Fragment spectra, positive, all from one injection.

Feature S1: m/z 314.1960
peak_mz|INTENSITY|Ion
60.081|12|C3H10N+
67.055|8|C5H7+
81.070|3|
83.086|2|
85.029|22|C4H5O2+
91.054|3|
93.070|11|C7H9+
107.086|2|
111.081|100|C7H11O+
112.084|3|
133.101|2|
135.081|2|
144.102|4|
145.050|6|C6H9O4+
153.091|3|
175.112|3|
197.081|3|
203.107|3|
255.123|3|
314.196|61|C16H28NO5+ precursor
Call: Best ion formula, uncertain: C16H28NO5+. A better scan would help confirm this. Eluted at 149 s.

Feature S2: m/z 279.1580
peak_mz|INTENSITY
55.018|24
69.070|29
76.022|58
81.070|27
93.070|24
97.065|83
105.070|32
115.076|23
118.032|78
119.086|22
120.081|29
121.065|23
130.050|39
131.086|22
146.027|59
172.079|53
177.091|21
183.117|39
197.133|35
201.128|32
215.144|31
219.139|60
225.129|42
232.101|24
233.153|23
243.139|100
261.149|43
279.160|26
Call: Neutral losses: H2O to 261.149, CH2O2 to 233.153. Low-mass fragments fit 131.086 C10H11+, 121.065 C8H9O+, 120.081 C8H10N+, 119.086 C9H11+, 115.076 C6H11O2+, 105.070 C8H9+, 97.065 C6H9O+, 93.070 C7H9+, 81.070 C6H9+, 69.070 C5H9+, 55.018 C3H3O+. Possible markers: 120.081 (phenylalanine immonium). Formula: undetermined. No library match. Eluted at 145 s.

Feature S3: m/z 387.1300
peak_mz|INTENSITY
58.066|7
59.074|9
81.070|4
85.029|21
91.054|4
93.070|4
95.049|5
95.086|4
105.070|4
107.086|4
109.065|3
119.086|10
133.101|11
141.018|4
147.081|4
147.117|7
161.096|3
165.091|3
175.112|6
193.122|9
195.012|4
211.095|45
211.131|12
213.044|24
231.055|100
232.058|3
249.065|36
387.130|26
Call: Best ion formula, uncertain: C17H23O10+. A better scan would help confirm this. Some main peaks are unassigned, so the spectrum may be mixed. Eluted at 139 s.

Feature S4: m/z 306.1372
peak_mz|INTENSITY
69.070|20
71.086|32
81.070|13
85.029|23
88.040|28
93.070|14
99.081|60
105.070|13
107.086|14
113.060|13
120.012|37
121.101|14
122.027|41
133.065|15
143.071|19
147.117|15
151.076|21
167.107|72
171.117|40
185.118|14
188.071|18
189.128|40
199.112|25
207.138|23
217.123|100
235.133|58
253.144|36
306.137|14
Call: Low-mass fragments fit 171.117 C13H15+, 147.117 C11H15+, 143.071 C7H11O3+, 121.101 C9H13+, 113.060 C6H9O2+, 107.086 C8H11+, 105.070 C8H9+, 99.081 C6H11O+, 93.070 C7H9+, 88.040 C3H6NO2+, 85.029 C4H5O2+, 81.070 C6H9+, 71.086 C5H11+, 69.070 C5H9+. Formula: undetermined. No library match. Eluted at 144 s.

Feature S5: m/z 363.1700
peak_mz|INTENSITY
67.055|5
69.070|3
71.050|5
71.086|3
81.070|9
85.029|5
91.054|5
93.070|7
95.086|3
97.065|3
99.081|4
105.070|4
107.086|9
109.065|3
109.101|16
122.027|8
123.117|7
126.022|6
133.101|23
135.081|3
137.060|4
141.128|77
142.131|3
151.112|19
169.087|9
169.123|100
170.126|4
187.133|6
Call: Tentative formulas, best first: C22H23N2O3+ (score 0.72, explains 93%). The first would be C22H22N2O3 as [M+H]+. Under C22H23N2O3+: fragment formulas: 169.123 C10H17O2+, 169.087 C9H13O3+, 151.112 C10H15O+, 137.060 C8H9O2+, 133.101 C10H13+, 123.117 C9H15+, 109.101 C8H13+, 107.086 C8H11+, 105.070 C8H9+, 99.081 C6H11O+, 93.070 C7H9+, 91.054 C7H7+, 85.029 C4H5O2+, 81.070 C6H9+, 71.050 C4H7O+, 67.055 C5H7+. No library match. Eluted at 143 s.

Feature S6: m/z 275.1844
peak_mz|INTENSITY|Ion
67.055|40|C5H7+
69.070|39|C5H9+
71.050|28|C4H7O+
81.070|65|C6H9+
85.029|78|C4H5O2+
86.032|35|
93.070|57|C7H9+
95.086|100|C7H11+
105.070|37|C8H9+
107.086|42|C8H11+
109.101|42|C8H13+
113.096|29|C7H13O+
119.086|58|C9H11+
121.101|29|C9H13+
123.081|31|C8H11O+
133.101|51|C10H13+
137.096|36|C9H13O+
147.117|43|C11H15+
161.133|45|C12H17+
175.112|35|C12H15O+
175.148|39|C13H19+
185.133|36|C14H17+
193.123|28|C12H17O2+
203.144|46|C14H19O+
221.119|31|
221.154|88|C14H21O2+
239.128|40|
239.165|57|C14H23O3+
Call: Ion C14H27O5+, likely [M+H]+ of C14H26O5; structure open. Eluted at 146 s.

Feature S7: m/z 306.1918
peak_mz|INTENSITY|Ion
69.070|21|C5H9+
71.086|34|C5H11+
81.070|15|C6H9+
85.029|16|C4H5O2+
88.040|33|C3H6NO2+
93.070|19|C7H9+
99.081|62|C6H11O+
105.070|14|C8H9+
107.086|16|C8H11+
113.060|17|C6H9O2+
120.012|36|
121.065|14|C8H9O+
121.101|19|C9H13+
122.027|26|
130.065|19|C9H8N+
131.070|15|C6H11O3+
133.065|16|C9H9O+
143.071|18|C7H11O3+
147.117|15|C11H15+
151.076|20|C9H11O2+
167.107|69|C10H15O2+
171.117|38|C13H15+
189.128|44|C13H17O+
199.112|26|
207.139|25|C13H19O2+
217.123|100|C14H17O2+
235.133|61|C14H19O3+
253.144|39|C14H21O4+
Call: Best ion formula, uncertain: C14H28NO6+. This ion alone may not settle the call. Eluted at 142 s.

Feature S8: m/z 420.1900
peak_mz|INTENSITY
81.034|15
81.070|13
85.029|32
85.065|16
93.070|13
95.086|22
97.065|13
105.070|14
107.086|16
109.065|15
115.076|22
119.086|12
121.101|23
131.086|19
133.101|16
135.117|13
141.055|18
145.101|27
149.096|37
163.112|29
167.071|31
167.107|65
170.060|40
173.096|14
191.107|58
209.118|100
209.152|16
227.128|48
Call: Low-mass fragments fit 163.112 C11H15O+, 149.096 C10H13O+, 145.101 C11H13+, 141.055 C7H9O3+, 135.117 C10H15+, 133.101 C10H13+, 131.086 C10H11+, 121.101 C9H13+, 119.086 C9H11+, 115.076 C6H11O2+, 109.065 C7H9O+, 107.086 C8H11+, 105.070 C8H9+, 97.065 C6H9O+, 95.086 C7H11+, 93.070 C7H9+, 85.065 C5H9O+, 85.029 C4H5O2+, 81.070 C6H9+, 81.034 C5H5O+. Formula: undetermined. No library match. Eluted at 145 s.

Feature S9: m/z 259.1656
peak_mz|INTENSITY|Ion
83.061|12|C4H7N2+
84.045|20|C4H6NO+
86.097|7|C5H12N+
95.086|26|C7H11+
101.071|8|C4H9N2O+
113.096|4|
129.066|36|C5H9N2O2+
130.050|100|C5H8NO3+
130.123|12|C7H16NO+
147.077|37|C5H11N2O3+
214.144|3|
242.139|3|
259.165|3|C12H23N2O4+ precursor
Call: [M+H]+ of C12H22N2O4; a weak lead is 4-methylhexanoylglutamine, CCC(C)CCC(=O)NC(CCC(N)=O)C(=O)O or something close to it. Eluted at 149 s.
Ranked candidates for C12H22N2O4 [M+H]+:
Gln-C7:0, CCCCCCC(=O)NC(CCC(N)=O)C(=O)O, p=30%
4-methylhexanoylglutamine, CCC(C)CCC(=O)NC(CCC(N)=O)C(=O)O, p=14%
CC(C)CCCC(=O)NC(CCC(N)=O)C(=O)O (in silico), p=4%
something else, p=52%

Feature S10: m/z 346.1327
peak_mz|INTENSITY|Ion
67.055|11|C5H7+
76.022|17|C2H6NS+
79.055|9|C6H7+
85.029|11|C4H5O2+
91.054|13|C7H7+
105.001|10|C3H5O2S+
105.070|8|C8H9+
117.070|11|C9H9+
119.086|29|C9H11+
122.027|80|C3H8NO2S+
133.101|24|C10H13+
135.117|7|C10H15+
143.086|11|C11H11+
161.096|48|C11H13O+
163.112|12|C11H15O+
171.081|9|C12H11O+
179.107|20|C11H15O2+
189.091|51|C12H13O2+
193.069|12|C11H13OS+
207.102|33|C12H15O3+
211.079|15|C11H15O2S+
221.064|8|C12H13O2S+
230.048|6|C9H12NO4S+
242.139|19|C12H20NO4+
246.079|7|C10H16NO4S+
282.116|10|C14H20NO3S+
300.127|8|C14H22NO4S+
346.133|100|C15H24NO6S+ precursor
Call: Ion C15H24NO6S+, likely [M+H]+ of C15H23NO6S; structure open. Eluted at 140 s.

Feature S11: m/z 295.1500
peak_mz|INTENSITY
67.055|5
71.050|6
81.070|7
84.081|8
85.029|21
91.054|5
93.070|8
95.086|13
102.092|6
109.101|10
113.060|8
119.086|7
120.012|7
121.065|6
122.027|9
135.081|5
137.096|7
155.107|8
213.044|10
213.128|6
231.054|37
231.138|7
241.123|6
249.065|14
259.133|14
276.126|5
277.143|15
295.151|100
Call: Low-mass fragments fit 155.107 C9H15O2+, 137.096 C9H13O+, 119.086 C9H11+, 113.060 C6H9O2+, 109.101 C8H13+, 102.092 C5H12NO+, 95.086 C7H11+, 93.070 C7H9+, 91.054 C7H7+, 85.029 C4H5O2+, 84.081 C5H10N+, 81.070 C6H9+, 71.050 C4H7O+, 67.055 C5H7+. Possible markers: 84.081 (lysine or pipecolate immonium). Formula: undetermined. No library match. Eluted at 139 s.

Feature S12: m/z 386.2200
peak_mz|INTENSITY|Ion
58.066|19|C3H8N+
59.074|24|
60.081|18|C3H10N+
81.034|10|C5H5O+
81.070|7|C6H9+
85.029|53|C4H5O2+
91.054|9|C7H7+
93.070|7|C7H9+
95.086|11|C7H11+
105.070|9|C8H9+
107.086|6|C8H11+
119.086|55|C9H11+
121.065|7|C8H9O+
133.101|55|C10H13+
135.117|11|C10H15+
137.096|15|C9H13O+
144.102|8|C7H14NO2+
147.081|28|C10H11O+
148.004|7|
161.096|12|C11H13O+
165.091|15|C10H13O2+
175.149|60|C13H19+
189.091|9|C12H13O2+
193.159|7|C13H21O+
207.102|6|C12H15O3+
209.116|11|
309.133|6|C16H21O6+
386.218|100|C19H32NO7+ precursor
Call: Ion C19H32NO7+, likely [M+H]+ of C19H31NO7; structure open. Class: Fatty Acyls. Eluted at 144 s.

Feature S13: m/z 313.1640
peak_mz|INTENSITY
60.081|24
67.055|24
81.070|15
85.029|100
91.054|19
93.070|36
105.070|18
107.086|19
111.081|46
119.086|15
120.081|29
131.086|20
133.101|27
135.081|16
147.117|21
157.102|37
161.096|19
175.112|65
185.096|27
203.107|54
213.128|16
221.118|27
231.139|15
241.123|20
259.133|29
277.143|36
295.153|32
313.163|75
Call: Neutral losses: H2O to 295.153, 2 H2O to 277.143, 3 H2O to 259.133, C6H12O6 to 133.101. Low-mass fragments fit 157.102 C12H13+, 147.117 C11H15+, 135.081 C9H11O+, 133.101 C10H13+, 131.086 C10H11+, 120.081 C8H10N+, 119.086 C9H11+, 111.081 C7H11O+, 107.086 C8H11+, 105.070 C8H9+, 93.070 C7H9+, 91.054 C7H7+, 85.029 C4H5O2+, 81.070 C6H9+, 67.055 C5H7+, 60.081 C3H10N+. Possible markers: 120.081 (phenylalanine immonium), 91.054 (benzyl or tropylium), 85.029 (the acylcarnitine marker). Formula: undetermined. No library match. Eluted at 146 s.

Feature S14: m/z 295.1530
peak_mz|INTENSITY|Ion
67.055|4|C5H7+
71.050|4|C4H7O+
79.055|5|C6H7+
81.070|6|C6H9+
85.029|8|C4H5O2+
91.054|5|C7H7+
93.070|8|C7H9+
95.086|5|C7H11+
99.044|12|C5H7O2+
105.070|4|C8H9+
107.086|4|C8H11+
113.060|8|C6H9O2+
119.086|4|C9H11+
121.065|17|C8H9O+
121.101|7|C9H13+
135.081|5|C9H11O+
147.081|4|C10H11O+
171.117|4|C13H15+
193.086|13|C11H13O3+
199.112|6|C14H15O+
213.128|8|
217.123|5|C14H17O2+
223.112|5|
231.138|7|
241.123|12|
259.133|18|
277.143|16|
295.151|100|C14H24NaO5+ precursor
Call: Best ion formula, uncertain: C14H24NaO5+. This ion alone may not settle the call. Eluted at 150 s.

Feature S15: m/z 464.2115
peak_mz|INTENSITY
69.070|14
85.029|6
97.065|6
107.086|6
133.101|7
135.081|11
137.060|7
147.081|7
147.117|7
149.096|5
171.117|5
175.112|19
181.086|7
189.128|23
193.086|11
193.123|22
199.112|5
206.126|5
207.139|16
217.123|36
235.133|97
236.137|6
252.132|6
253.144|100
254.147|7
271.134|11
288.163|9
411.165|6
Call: Low-mass fragments fit 171.117 C13H15+, 147.117 C11H15+, 133.101 C10H13+, 107.086 C8H11+, 97.065 C6H9O+, 85.029 C4H5O2+, 69.070 C5H9+. Tentative formulas, best first: C24H34NO6S+ (score 0.17, explains 94%). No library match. Eluted at 148 s.

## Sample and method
Source: Homo sapiens
Instrument: Q Exactive
Study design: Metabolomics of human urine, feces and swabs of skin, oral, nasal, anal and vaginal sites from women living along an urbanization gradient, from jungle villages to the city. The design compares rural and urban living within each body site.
Sample metadata: extract: methanol; material: urine; method: C18 positive ESI, Q Exactive; clinical group: healthy
Title: Amerindians UrbanizationGradient
Tags: feces, urine, skin, urban
MassIVE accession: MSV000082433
